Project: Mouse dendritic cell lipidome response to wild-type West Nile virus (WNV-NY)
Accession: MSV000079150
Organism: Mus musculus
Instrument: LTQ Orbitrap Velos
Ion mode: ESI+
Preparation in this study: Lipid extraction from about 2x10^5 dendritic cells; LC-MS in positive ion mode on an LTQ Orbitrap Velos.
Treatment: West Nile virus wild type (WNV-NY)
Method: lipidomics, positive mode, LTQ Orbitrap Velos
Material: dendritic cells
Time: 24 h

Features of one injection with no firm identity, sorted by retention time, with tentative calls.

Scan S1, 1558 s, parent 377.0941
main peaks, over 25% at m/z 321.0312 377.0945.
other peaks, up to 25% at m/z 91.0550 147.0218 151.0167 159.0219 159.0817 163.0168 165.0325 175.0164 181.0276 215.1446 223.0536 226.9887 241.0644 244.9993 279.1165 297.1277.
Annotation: Likely metal adduct ion. (p = 0.66)

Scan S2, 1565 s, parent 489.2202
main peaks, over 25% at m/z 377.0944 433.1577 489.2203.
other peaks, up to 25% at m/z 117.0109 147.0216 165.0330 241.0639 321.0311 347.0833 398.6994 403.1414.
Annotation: Losses from the precursor: C4H8 to 433.1577. Formula candidates: C23H39O7P2+ 0.27; C28H35NaO4P+ 0.10.

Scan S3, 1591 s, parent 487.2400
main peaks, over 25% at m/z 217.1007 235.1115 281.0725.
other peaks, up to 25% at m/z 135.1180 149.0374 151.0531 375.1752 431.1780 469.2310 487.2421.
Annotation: Formula candidates: C24H41O6P2+ 0.49.

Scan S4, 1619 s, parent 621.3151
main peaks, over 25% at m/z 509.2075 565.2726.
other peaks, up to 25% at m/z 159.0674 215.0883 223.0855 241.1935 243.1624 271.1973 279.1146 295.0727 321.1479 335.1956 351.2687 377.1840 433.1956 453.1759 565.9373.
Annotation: The ion is C33H51O7P2+. This scan alone may not settle the call. Much of the strong signal is not assigned to this ion.

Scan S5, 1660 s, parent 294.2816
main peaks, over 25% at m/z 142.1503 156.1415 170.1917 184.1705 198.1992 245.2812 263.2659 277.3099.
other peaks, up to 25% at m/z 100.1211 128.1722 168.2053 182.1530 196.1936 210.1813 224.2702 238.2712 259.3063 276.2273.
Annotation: The ion is C19H36NO+. This scan alone may not settle the call. Much of the strong signal is not assigned to this ion.

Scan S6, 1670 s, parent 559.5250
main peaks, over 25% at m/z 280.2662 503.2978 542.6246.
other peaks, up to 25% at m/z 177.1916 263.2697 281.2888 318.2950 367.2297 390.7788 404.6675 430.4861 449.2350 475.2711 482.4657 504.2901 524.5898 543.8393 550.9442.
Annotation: Best ion formula, uncertain: C36H67N2O2+. Much of the strong signal is not assigned to this ion.

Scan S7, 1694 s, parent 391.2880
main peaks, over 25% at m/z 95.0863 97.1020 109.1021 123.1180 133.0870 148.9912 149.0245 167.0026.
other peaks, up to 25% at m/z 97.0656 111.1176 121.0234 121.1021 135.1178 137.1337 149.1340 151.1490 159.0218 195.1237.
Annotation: Ion C24H39O4+, likely [M+H]+ of C24H38O4; structure open. (p = 0.75).
Assigned peaks: 95.0863 = C7H11+; 97.0656 = C6H9O+; 97.1020 = C7H13+; 109.1021 = C8H13+; 111.1176 = C8H15+; 121.1021 = C9H13+; 123.1180 = C9H15+; 135.1178 = C10H15+; 137.1337 = C10H17+; 149.0245 = C8H5O3+; 149.1340 = C11H17+; 151.1490 = C11H19+

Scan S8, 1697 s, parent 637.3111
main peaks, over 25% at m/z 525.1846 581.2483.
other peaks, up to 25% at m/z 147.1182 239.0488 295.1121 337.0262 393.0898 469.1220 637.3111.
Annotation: Losses from the precursor: C4H8 to 581.2483. Formula candidates: C28H46N4NaO11+ 0.13.

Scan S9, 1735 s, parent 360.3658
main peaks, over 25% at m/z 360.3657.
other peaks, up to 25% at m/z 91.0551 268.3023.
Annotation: [M]+ of C25H46N; a weak lead is Cetalkonium, CCCCCCCCCCCCCCCC[N+](C)(C)Cc1ccccc1 or something close to it. Likely class: Benzene and substituted derivatives. (p = 0.62).
Assigned peaks: 91.0551 = C7H7+; 268.3023 = C18H38N+; 360.3657 = precursor
Candidates for C25H46N [M]+, with the chance of each: Cetalkonium, CCCCCCCCCCCCCCCC[N+](C)(C)Cc1ccccc1 0.62; other 0.38

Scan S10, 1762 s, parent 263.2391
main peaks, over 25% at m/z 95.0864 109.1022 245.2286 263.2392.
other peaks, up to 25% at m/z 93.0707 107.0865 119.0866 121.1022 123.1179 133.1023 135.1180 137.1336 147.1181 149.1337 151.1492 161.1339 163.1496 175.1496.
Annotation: The ion is C18H31O+. Likely class: Fatty Acyls. (p = 1.00).
Assigned peaks: 93.0707 = C7H9+; 95.0864 = C7H11+; 107.0865 = C8H11+; 109.1022 = C8H13+; 119.0866 = C9H11+; 121.1022 = C9H13+; 123.1179 = C9H15+; 133.1023 = C10H13+; 135.1180 = C10H15+; 137.1336 = C10H17+; 147.1181 = C11H15+; 149.1337 = C11H17+; 151.1492 = C11H19+; 161.1339 = C12H17+; 163.1496 = C12H19+; 175.1496 = C13H19+; 245.2286 = C18H29+; 263.2392 = precursor

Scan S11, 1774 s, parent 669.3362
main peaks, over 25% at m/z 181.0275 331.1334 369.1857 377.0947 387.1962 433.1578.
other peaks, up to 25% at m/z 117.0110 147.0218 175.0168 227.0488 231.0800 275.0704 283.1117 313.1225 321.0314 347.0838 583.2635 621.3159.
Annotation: Formula candidates: C34H55O9P2+ 0.12.

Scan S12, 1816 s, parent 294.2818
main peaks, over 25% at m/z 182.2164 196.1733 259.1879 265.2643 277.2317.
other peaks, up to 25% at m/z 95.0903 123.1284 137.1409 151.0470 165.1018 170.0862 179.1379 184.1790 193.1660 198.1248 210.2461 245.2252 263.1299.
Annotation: Best ion formula, uncertain: C19H36NO+. Much of the strong signal is not assigned to this ion.

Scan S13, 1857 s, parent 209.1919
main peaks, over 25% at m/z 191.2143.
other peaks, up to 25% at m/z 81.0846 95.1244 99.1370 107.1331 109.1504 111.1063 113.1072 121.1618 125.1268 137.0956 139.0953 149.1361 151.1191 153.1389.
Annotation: Best ion formula, uncertain: C14H25O+. This ion alone may not settle the call. Much of the strong signal is not assigned to this ion.

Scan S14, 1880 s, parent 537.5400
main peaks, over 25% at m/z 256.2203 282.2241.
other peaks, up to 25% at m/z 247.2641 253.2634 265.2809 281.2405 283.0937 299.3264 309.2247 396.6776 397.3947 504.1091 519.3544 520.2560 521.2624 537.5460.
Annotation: Formula candidates: C34H69N2O2+ 0.17.

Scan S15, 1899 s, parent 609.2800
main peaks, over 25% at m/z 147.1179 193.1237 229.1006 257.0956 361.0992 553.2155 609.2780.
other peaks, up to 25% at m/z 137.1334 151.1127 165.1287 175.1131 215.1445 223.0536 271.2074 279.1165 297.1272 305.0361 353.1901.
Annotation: Losses from the precursor: C4H8 to 553.2155. Small ions: 165.1287 C11H17O+, 147.1179 C11H15+.

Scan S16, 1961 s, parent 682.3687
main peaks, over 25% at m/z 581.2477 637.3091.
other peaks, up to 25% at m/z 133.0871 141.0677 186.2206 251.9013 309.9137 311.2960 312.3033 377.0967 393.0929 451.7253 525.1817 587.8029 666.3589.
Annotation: Losses from the precursor: C2H7N to 637.3091. Small ions: 133.0871 C6H13O3+.

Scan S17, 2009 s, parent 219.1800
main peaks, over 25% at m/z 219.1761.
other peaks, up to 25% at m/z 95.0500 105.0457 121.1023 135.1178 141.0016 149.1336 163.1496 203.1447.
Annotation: No annotation.

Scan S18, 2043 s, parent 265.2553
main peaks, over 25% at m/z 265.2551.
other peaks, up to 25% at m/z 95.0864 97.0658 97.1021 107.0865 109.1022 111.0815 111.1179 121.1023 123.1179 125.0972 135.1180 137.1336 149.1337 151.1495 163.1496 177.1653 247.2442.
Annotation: The ion is C18H33O+. Likely class: Fatty Acyls. (p = 1.00).
Assigned peaks: 95.0864 = C7H11+; 97.0658 = C6H9O+; 97.1021 = C7H13+; 107.0865 = C8H11+; 109.1022 = C8H13+; 111.0815 = C7H11O+; 111.1179 = C8H15+; 121.1023 = C9H13+; 123.1179 = C9H15+; 125.0972 = C8H13O+; 135.1180 = C10H15+; 137.1336 = C10H17+; 149.1337 = C11H17+; 151.1495 = C11H19+; 163.1496 = C12H19+; 177.1653 = C13H21+; 247.2442 = C18H31+; 265.2551 = precursor

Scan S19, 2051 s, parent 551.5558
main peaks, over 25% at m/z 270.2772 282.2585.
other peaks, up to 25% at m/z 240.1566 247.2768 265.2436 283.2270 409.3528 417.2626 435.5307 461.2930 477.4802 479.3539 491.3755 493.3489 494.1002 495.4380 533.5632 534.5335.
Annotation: Best ion formula, uncertain: C35H71N2O2+. (p = 0.62)

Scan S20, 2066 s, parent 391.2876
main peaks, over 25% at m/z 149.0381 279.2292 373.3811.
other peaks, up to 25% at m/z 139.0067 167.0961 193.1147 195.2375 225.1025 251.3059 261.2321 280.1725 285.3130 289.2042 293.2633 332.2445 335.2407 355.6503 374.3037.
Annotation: Best ion formula, uncertain: C24H39O4+. This scan alone may not settle the call.

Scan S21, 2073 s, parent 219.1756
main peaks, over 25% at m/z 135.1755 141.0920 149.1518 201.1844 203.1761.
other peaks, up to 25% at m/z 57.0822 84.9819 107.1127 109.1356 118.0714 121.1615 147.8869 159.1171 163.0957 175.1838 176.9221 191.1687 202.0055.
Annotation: Best ion formula, uncertain: C15H23O+. This scan alone may not settle the call. Much of the strong signal is not assigned to this ion.

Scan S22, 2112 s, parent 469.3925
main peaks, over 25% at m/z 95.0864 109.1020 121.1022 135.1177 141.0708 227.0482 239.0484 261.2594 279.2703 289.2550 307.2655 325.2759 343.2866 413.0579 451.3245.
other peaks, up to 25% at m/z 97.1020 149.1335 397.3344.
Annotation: Small ions: 149.1335 C11H17+, 141.0708 C11H9+, 135.1177 C10H15+, 121.1022 C9H13+, 109.1020 C8H13+, 97.1020 C7H13+, 95.0864 C7H11+.

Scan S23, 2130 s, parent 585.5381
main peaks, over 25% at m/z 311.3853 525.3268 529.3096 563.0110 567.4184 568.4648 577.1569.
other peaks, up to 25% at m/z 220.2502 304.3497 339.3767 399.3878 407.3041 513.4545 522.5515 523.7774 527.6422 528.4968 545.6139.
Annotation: Best ion formula, uncertain: C36H70N2NaO2+. This ion alone may not settle the call. Much of the strong signal is not assigned to this ion.

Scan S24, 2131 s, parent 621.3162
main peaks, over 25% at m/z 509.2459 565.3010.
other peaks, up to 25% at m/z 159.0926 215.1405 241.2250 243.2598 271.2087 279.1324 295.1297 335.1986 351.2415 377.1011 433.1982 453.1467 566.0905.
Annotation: The ion is C33H51O7P2+. This scan alone may not settle the call. Much of the strong signal is not assigned to this ion.

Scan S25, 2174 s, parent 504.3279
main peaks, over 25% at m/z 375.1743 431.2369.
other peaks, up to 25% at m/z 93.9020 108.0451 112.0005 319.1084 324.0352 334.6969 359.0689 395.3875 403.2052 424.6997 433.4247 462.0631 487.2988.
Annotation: Best ion formula, uncertain: C29H47NO4P+. (p = 0.59).
Assigned peaks: 375.1743 = C21H28O4P+; 403.2052 = C23H32O4P+; 431.2369 = C25H36O4P+
